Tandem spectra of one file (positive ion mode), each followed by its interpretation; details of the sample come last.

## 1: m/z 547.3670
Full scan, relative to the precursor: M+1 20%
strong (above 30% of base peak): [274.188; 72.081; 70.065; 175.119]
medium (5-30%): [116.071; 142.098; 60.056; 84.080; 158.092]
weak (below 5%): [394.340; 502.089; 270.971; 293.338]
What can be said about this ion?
Ion formula probably C22H47N10O6+. Retention time: 736 s. Collision energy 50.
Fragment ions: 70.065 C4H8N+; 72.081 C4H10N+; 84.080 C5H10N+; 116.071 C5H10NO2+; 142.098 C6H12N3O+; 158.092 C6H12N3O2+; 175.119 C6H15N4O2+; 274.188 C11H24N5O3+; 394.340 C19H40N9+

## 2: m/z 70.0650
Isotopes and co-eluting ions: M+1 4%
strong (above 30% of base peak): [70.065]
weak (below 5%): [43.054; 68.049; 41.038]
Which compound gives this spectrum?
The ion is C4H8N+. Retention time: 737 s. Collision energy 50.
Fragment ions: 41.038 C3H5+ loss of CH3N; 43.054 C3H7+ loss of HCN; 70.065 C4H8N+ precursor

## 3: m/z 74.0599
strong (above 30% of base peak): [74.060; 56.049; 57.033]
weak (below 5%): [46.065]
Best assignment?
Likely formula C3H7NO ([M+H]+, ion C3H8NO+). Retention time: 735 s. Collision energy 50.
Fragment ions: 46.065 C2H8N+ loss of CO; 56.049 C3H6N+ loss of H2O; 57.033 C3H5O+ loss of NH3; 74.060 C3H8NO+ precursor
Ranked candidates for C3H7NO [M+H]+: Aminoacetone, CC(=O)CN: 0.39; Propanamide, CCC(N)=O: 0.09; 2-aminoprop-2-en-1-ol, C=C(N)CO: 0.03; none of these: 0.49

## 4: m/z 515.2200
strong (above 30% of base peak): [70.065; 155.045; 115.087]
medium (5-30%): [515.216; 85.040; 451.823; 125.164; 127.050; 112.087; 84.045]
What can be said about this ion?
Low-mass fragments fit 155.045 C6H7N2O3+, 127.050 C5H7N2O2+, 115.087 C5H11N2O+, 112.087 C5H10N3+, 85.040 C3H5N2O+, 84.045 C4H6NO+, 70.065 C4H8N+. No formula scored well. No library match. Retention time: 738 s. Collision energy 50.

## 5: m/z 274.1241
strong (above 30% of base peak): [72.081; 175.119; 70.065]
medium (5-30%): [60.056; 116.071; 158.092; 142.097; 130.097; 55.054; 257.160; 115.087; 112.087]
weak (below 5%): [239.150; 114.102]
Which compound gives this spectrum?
Low-mass fragments fit 116.071 C5H10NO2+, 72.081 C4H10N+, 70.065 C4H8N+, 55.054 C4H7+. No formula scored well. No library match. The spectrum may be mixed. Retention time: 737 s. Collision energy 50.

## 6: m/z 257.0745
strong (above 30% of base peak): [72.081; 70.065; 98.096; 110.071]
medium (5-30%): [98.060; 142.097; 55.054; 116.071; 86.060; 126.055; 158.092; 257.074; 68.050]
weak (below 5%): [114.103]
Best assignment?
Ion formula probably C8H14N2NaO6+. Another ion of the same compound would help confirm this. The spectrum may be mixed. Retention time: 737 s. Collision energy 50.
Fragment ions: 55.054 C4H7+; 68.050 C4H6N+; 70.065 C4H8N+; 72.081 C4H10N+; 86.060 C4H8NO+; 98.060 C5H8NO+; 98.096 C6H12N+; 116.071 C5H10NO2+; 126.055 C6H8NO2+; 257.074 C8H14N2NaO6+ precursor

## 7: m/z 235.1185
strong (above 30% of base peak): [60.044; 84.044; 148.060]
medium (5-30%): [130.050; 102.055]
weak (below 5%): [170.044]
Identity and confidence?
Likely Cyclo(his-pro), O=C1C(Cc2cnc[nH]2)N=C(O)C2CCCN12 (C11H14N4O2, [M+H]+). This scan alone may not settle the call. The spectrum may be mixed. Retention time: 736 s. Collision energy 50.
Fragment ions: 60.044 C2H6NO+; 84.044 C4H6NO+; 102.055 C4H8NO2+
Ranked candidates for C11H14N4O2 [M+H]+: Cyclo(his-pro), O=C1C(Cc2cnc[nH]2)N=C(O)C2CCCN12: 0.86; none of these: 0.14

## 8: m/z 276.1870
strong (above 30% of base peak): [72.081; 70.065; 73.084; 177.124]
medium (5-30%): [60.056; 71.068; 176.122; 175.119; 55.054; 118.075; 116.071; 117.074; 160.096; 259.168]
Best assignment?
Low-mass fragments fit 72.081 C4H10N+, 70.065 C4H8N+, 55.054 C4H7+. No formula scored well. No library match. The spectrum may be mixed. Retention time: 737 s. Collision energy 50.

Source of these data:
Source: Escherichia coli
Mass spectrometer: Thermo Orbitrap Exploris 240
Sample: material: culture supernatant; dose: 4x MIC; time: 0 h; strain: clinical isolate
Dataset: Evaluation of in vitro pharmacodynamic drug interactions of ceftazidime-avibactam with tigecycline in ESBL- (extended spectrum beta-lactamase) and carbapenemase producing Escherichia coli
